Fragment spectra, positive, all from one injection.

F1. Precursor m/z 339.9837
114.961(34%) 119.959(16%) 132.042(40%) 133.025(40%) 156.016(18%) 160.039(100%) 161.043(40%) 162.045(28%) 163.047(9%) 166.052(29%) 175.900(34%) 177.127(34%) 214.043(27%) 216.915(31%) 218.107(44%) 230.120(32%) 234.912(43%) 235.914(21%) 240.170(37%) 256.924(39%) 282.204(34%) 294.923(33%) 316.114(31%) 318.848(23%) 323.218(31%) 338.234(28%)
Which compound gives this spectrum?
Ion formula probably C11H12NNaO4PS2+. Elutes at 5.1 min.

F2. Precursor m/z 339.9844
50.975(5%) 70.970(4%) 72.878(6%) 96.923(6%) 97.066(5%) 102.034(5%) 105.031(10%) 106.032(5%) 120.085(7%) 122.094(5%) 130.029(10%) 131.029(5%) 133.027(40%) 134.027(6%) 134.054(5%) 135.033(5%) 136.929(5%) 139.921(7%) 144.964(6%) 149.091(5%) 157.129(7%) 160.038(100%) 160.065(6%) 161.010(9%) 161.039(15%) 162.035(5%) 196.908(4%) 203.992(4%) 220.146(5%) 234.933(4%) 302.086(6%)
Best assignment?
Composition C11H12NNaO4PS2+; not identified further. Elutes at 5.1 min.

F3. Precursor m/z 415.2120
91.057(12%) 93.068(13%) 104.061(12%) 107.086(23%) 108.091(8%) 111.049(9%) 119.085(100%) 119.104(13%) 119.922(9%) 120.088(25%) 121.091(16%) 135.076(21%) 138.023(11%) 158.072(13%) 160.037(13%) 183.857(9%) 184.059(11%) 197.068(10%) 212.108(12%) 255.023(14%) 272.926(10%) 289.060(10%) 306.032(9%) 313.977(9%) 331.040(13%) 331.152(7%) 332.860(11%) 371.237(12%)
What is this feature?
Ion formula probably C22H32NaO6+. Estimated probability 0.83. Elutes at 5.2 min.
Fragment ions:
  107.086: C8H11+
  119.085: C9H11+
  135.076: C7H12NaO+

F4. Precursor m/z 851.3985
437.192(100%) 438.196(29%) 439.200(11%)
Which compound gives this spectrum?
Ion formula probably C48H60NaO12+. Estimated probability 0.79. Elutes at 5.2 min.

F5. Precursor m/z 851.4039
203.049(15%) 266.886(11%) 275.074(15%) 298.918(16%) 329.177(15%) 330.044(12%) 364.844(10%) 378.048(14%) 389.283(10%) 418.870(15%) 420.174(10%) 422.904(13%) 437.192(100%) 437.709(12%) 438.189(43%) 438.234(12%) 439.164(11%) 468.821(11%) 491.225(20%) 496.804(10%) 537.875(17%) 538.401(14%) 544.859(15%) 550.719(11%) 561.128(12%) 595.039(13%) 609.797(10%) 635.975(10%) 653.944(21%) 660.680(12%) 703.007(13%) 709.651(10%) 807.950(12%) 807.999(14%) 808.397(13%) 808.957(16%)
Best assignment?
Ion formula probably C48H60NaO12+. This scan alone may not settle the call. Some main peaks are unassigned, so the spectrum may be mixed. Elutes at 5.4 min.

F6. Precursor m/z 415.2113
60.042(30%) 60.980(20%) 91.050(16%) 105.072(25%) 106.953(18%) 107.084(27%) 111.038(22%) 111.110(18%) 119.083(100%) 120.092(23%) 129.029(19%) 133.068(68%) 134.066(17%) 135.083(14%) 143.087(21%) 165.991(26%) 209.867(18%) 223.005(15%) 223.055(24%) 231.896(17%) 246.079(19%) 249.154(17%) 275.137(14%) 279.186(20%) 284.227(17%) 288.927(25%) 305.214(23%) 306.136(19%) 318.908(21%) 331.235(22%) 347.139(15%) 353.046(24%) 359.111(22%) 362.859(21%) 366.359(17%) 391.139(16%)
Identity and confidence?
Ion formula probably C22H32NaO6+. This scan alone may not settle the call. Some main peaks are unassigned, so the spectrum may be mixed. Elutes at 5.4 min.

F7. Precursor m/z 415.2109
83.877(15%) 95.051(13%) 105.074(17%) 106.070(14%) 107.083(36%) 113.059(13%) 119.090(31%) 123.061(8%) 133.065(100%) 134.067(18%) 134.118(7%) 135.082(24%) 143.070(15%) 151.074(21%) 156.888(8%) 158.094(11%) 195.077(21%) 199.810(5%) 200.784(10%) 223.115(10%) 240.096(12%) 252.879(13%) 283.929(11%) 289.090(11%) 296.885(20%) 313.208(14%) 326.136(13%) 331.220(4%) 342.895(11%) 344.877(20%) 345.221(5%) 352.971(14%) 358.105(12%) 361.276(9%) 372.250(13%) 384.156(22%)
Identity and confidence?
Ion formula probably C22H32NaO6+. This scan alone may not settle the call. Elutes at 5.5 min.

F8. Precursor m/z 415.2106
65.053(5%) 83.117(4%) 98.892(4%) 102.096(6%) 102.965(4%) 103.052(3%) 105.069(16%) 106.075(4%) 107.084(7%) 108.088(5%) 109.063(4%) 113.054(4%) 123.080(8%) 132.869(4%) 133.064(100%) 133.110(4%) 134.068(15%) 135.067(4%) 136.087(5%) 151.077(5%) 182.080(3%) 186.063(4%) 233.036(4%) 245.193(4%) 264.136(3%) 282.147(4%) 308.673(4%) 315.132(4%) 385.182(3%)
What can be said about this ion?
Ion formula probably C24H31O6+. Estimated probability 0.58. Elutes at 5.6 min.
Fragment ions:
  105.069: C8H9+
  107.084: C8H11+
  123.080: C8H11O+
  133.064: C9H9O+

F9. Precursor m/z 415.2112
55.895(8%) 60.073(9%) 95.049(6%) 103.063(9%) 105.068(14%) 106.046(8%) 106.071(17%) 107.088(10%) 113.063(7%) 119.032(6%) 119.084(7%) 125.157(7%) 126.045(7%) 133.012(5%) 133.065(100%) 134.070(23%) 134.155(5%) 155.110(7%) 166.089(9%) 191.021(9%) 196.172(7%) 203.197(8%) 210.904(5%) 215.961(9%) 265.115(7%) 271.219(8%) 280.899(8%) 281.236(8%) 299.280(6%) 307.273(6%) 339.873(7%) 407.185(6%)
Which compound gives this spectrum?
Ion formula probably C24H31O6+. This scan alone may not settle the call. Estimated probability 0.78. Elutes at 5.6 min.
Fragment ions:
  95.049: C6H7O+
  105.068: C8H9+
  119.032: C4H7O4+
  119.084: C9H11+
  133.012: C4H5O5+
  133.065: C9H9O+

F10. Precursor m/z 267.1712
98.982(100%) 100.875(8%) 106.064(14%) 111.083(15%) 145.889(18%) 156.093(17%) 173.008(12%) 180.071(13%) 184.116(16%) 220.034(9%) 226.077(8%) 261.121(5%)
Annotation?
Ion formula probably C12H28O4P+. This scan alone may not settle the call. Some main peaks are unassigned, so the spectrum may be mixed. Elutes at 5.7 min.

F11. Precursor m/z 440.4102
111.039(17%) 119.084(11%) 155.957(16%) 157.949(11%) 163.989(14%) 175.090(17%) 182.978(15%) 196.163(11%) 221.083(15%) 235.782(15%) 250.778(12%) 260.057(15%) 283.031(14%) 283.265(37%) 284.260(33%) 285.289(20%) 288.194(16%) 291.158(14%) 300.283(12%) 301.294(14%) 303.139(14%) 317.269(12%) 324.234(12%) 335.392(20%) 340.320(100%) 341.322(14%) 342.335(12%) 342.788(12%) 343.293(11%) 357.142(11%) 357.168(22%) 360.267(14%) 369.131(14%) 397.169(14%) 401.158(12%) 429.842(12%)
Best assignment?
Composition C27H54NO3+; not identified further. This scan alone may not settle the call. Some main peaks are unassigned, so the spectrum may be mixed. Elutes at 6.0 min.

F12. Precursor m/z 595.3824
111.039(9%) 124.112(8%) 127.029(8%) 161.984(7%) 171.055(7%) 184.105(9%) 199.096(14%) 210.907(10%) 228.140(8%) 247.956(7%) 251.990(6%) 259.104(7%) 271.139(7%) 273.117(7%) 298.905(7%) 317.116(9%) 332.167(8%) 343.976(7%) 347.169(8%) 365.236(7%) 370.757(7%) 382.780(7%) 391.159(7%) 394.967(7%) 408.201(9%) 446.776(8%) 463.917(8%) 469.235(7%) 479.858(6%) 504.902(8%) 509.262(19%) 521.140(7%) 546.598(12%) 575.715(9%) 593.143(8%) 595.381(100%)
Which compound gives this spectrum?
Ion formula probably C33H55O9+. This scan alone may not settle the call. Elutes at 6.1 min.

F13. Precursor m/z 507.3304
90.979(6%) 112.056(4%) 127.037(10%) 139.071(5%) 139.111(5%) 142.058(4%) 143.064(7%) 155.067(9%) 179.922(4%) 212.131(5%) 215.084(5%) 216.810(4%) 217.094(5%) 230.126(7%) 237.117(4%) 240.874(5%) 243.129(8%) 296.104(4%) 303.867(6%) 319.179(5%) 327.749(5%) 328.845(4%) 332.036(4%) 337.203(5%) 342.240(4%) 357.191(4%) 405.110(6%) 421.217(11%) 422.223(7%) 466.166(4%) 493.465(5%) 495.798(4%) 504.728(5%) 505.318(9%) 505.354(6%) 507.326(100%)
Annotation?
Ion formula probably C29H47O7+. This scan alone may not settle the call. Elutes at 6.2 min.

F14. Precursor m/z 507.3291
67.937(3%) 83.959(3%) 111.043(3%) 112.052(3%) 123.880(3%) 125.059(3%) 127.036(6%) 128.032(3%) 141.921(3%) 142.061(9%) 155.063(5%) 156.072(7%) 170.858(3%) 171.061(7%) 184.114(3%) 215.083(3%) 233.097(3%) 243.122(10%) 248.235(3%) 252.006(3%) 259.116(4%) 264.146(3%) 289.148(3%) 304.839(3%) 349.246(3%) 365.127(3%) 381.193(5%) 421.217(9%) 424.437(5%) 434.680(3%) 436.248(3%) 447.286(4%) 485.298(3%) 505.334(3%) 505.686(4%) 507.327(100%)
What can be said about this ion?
Tentatively CCCCCCCC(=O)OC1CCC2(C)OC2C(O)C2=C(C)C(=O)OC2(OC)CC(C)=CCCC1C (C29H46O7, [M+H]+). Elutes at 6.2 min.

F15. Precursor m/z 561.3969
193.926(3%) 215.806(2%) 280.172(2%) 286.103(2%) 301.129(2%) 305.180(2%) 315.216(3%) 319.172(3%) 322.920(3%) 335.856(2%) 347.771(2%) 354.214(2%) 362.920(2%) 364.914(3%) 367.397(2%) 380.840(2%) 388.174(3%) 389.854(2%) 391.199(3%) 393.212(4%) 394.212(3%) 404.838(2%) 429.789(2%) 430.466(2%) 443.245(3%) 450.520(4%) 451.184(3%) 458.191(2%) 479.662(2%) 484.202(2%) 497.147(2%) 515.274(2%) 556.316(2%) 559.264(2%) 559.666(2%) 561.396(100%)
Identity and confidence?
Ion formula probably C28H58NaO9+. Elutes at 6.2 min.

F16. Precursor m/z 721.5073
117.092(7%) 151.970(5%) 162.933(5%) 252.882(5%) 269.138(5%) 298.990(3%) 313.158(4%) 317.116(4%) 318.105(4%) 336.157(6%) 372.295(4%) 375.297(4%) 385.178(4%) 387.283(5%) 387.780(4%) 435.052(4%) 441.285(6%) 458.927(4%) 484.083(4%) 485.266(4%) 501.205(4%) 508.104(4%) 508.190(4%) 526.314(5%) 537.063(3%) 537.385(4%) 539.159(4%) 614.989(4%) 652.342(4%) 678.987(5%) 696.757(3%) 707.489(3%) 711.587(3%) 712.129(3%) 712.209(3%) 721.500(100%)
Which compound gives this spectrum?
Ion formula probably C44H70N2O4P+. Another ion of the same compound would help confirm this. Elutes at 6.8 min.

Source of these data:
Acquired on: maXis
Sample: dose: 10 µM; run type: standard; extract: methanol
Project: NIH Pharmacologically Active Library
